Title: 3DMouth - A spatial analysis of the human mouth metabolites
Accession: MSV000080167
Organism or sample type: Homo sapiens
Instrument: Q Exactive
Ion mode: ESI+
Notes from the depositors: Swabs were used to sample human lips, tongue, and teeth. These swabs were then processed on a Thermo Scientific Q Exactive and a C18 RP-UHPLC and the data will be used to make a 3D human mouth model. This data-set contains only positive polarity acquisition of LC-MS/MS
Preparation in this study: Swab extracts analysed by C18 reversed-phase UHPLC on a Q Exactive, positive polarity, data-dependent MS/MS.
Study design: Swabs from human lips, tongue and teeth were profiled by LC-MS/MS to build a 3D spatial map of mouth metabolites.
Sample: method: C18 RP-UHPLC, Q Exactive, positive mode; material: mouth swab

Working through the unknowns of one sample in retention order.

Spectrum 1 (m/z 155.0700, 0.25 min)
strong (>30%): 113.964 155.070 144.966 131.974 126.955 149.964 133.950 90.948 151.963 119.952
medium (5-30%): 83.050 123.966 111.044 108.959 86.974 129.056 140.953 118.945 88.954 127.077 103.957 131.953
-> The ion is C8H11O3+. May be an in-source fragment. Much of the strong signal is not assigned to this ion.

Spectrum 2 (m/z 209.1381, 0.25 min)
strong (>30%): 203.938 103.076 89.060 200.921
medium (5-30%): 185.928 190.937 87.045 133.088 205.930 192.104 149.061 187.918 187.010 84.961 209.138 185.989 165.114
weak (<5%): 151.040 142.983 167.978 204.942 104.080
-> The ion is C9H21O5+. Much of the strong signal is not assigned to this ion.

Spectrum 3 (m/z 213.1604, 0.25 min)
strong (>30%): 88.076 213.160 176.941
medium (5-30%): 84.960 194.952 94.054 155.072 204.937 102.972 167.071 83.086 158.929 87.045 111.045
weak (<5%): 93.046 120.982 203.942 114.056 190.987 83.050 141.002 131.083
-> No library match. Formula: undetermined. Low-mass fragments fit 88.076 C4H10NO+, 87.045 C4H7O2+, 83.086 C6H11+.

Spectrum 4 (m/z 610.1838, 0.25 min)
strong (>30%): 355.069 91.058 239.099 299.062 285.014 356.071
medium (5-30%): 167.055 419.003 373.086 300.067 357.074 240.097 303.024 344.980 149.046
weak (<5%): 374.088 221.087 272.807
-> Reads as siloxane background ion.

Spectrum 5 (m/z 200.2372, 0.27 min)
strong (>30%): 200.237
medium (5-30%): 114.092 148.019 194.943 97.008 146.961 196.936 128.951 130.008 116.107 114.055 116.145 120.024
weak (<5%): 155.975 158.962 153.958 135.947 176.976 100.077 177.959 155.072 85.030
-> Tentative composition C13H30N+.

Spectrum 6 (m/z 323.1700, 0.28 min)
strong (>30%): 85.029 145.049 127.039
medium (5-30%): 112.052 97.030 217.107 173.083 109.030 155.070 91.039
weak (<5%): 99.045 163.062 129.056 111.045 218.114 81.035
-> Ion C14H27O8+, likely [M+H]+ of C14H26O8; structure open.
Peak assignments: m/z 217.107 C10H17O5+ | m/z 145.049 C6H9O4+ | m/z 127.039 C6H7O3+ | m/z 109.030 C6H5O2+ | m/z 99.045 C5H7O2+ | m/z 97.030 C5H5O2+ | m/z 91.039 C3H7O3+ | m/z 85.029 C4H5O2+

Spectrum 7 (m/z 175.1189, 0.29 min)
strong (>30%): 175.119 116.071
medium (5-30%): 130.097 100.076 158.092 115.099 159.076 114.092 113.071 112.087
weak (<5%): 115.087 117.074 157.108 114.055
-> Likely Arginine, NC(N)=NCCCC(N)C(=O)O (C6H14N4O2, [M+H]+).
Peak assignments: m/z 175.119 precursor | m/z 158.092 C6H12N3O2+ loss of NH3 | m/z 157.108 C6H13N4O+ loss of H2O | m/z 130.097 C5H12N3O+ loss of CH3NO | m/z 116.071 C5H10NO2+ loss of CH5N3 | m/z 115.087 C5H11N2O+ loss of CH4N2O | m/z 113.071 C5H9N2O+ loss of CH6N2O | m/z 112.087 C5H10N3+ loss of CH5NO2 | m/z 100.076 C5H10NO+ loss of CH5N3O
Candidates for C6H14N4O2 [M+H]+, with the chance of each: 73% Arginine, NC(N)=NCCCC(N)C(=O)O | 27% other

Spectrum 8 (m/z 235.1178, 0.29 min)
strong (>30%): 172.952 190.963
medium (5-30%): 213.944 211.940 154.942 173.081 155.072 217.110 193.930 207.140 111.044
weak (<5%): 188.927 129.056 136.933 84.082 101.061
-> The ion is C10H19O6+. This scan alone may not settle the call. Much of the strong signal is not assigned to this ion.

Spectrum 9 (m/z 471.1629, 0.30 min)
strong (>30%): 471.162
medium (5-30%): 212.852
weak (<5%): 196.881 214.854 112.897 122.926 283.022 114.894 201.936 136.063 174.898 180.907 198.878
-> The ion is C20H32KO10+. Another ion of the same compound would help confirm this.

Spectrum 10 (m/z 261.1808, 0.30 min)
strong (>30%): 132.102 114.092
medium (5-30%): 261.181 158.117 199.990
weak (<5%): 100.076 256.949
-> Tentative composition C12H25N2O4+.
Peak assignments: m/z 261.181 precursor | m/z 158.117 C8H16NO2+ | m/z 132.102 C6H14NO2+ | m/z 114.092 C6H12NO+

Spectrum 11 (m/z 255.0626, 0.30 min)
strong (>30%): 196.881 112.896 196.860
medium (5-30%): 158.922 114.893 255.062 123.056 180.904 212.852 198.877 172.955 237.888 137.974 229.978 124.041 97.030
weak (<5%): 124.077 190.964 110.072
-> Tentative composition C10H16KO5+. Another ion of the same compound would help confirm this. Much of the strong signal is not assigned to this ion.

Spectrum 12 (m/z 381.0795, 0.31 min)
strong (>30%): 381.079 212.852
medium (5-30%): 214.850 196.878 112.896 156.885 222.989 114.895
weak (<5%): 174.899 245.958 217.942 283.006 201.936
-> Reads as inorganic or metal-containing ion.

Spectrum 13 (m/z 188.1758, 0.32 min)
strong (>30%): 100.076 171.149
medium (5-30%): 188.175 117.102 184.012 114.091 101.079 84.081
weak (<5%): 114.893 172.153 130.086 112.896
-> Tentatively N1-Acetylspermidine, CC(=O)NCCCNCCCCN or a related isomer (C9H21N3O, [M+H]+). Likely class: Carboximidic acids and derivatives.
Peak assignments: m/z 188.175 precursor | m/z 171.149 C9H19N2O+ loss of NH3 | m/z 117.102 C5H13N2O+ loss of C4H9N | m/z 114.091 C6H12NO+ loss of C3H10N2 | m/z 100.076 C5H10NO+ loss of C4H12N2 | m/z 84.081 C5H10N+
Candidates for C9H21N3O [M+H]+, with the chance of each: 19% N1-Acetylspermidine, CC(=O)NCCCNCCCCN | 81% other

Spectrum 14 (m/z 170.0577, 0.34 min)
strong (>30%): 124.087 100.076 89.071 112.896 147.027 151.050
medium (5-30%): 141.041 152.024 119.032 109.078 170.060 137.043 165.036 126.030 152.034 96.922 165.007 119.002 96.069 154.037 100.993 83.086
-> Tentative composition C9H9NNaO+. Another ion of the same compound would help confirm this. Much of the strong signal is not assigned to this ion.

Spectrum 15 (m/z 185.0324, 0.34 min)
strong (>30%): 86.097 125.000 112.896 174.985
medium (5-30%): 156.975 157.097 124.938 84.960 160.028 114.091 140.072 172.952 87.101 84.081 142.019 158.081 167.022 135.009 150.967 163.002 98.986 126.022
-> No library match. Formula: undetermined.

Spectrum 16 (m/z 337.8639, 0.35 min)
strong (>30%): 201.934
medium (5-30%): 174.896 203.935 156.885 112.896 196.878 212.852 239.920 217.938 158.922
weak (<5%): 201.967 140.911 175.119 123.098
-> Reads as inorganic or metal-containing ion.

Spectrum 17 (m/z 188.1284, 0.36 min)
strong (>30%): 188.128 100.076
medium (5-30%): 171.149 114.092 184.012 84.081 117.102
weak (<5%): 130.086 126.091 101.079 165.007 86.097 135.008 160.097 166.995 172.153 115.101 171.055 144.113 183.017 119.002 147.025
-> Tentative composition C9H18NO3+.
Peak assignments: m/z 188.128 precursor | m/z 160.097 C7H14NO3+ loss of C2H4 | m/z 130.086 C6H12NO2+ loss of C3H6O | m/z 126.091 C7H12NO+ loss of C2H6O2 | m/z 114.092 C6H12NO+ loss of C3H6O2 | m/z 100.076 C5H10NO+ loss of C4H8O2 | m/z 86.097 C5H12N+ | m/z 84.081 C5H10N+

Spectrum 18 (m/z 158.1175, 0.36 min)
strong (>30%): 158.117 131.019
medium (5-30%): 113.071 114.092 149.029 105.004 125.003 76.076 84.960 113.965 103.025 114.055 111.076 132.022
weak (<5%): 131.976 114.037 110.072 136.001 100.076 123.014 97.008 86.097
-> Tentative composition C8H16NO2+.

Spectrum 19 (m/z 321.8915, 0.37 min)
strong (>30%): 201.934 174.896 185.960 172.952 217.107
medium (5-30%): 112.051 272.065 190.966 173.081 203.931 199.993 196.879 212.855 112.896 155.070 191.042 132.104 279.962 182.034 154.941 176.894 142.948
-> Reads as inorganic or metal-containing ion. This scan alone may not settle the call.

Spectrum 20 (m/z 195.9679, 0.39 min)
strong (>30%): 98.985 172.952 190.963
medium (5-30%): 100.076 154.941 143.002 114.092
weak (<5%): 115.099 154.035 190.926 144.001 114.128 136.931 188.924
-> Reads as inorganic or metal-containing ion.

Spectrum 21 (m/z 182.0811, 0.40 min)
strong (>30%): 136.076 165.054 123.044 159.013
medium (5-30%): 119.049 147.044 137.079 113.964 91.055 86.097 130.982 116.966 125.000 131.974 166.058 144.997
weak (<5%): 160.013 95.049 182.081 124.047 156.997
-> Likely Tyrosine, NC(Cc1ccc(O)cc1)C(=O)O (C9H11NO3, [M+H]+).
Peak assignments: m/z 182.081 precursor | m/z 165.054 C9H9O3+ loss of NH3 | m/z 147.044 C9H7O2+ loss of H2O + NH3 | m/z 136.076 C8H10NO+ tyrosine immonium | m/z 123.044 C7H7O2+ loss of C2H5NO | m/z 119.049 C8H7O+ loss of CH5NO2 | m/z 91.055 C7H7+ benzyl/tropylium
Candidates for C9H11NO3 [M+H]+, with the chance of each: 86% Tyrosine, NC(Cc1ccc(O)cc1)C(=O)O | 14% other

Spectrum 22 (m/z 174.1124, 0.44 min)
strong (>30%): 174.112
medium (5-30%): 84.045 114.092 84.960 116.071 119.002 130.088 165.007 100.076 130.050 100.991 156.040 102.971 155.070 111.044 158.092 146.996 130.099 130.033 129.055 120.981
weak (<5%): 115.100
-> Ion C8H16NO3+, likely [M+H]+ of C8H15NO3; structure open.
Peak assignments: m/z 174.112 precursor | m/z 130.088 C6H12NO2+ loss of C2H4O | m/z 130.050 C5H8NO3+ loss of C3H8 | m/z 129.055 C6H9O3+ loss of C2H7N | m/z 116.071 C5H10NO2+ loss of C3H6O | m/z 114.092 C6H12NO+ loss of C2H4O2 | m/z 111.044 C6H7O2+ loss of C2H9NO | m/z 100.076 C5H10NO+ loss of C3H6O2 | m/z 84.045 C4H6NO+ loss of C4H10O2
Candidates, with the chance of each: 6% CC(=O)CC(C)NC(C)C(=O)O as [M+H]+ | 5% (4,4-dimethylmorpholin-4-ium-2-yl) acetate, CC(=O)OC1C[N+](C)(C)CCO1 as [M]+ | 89% other
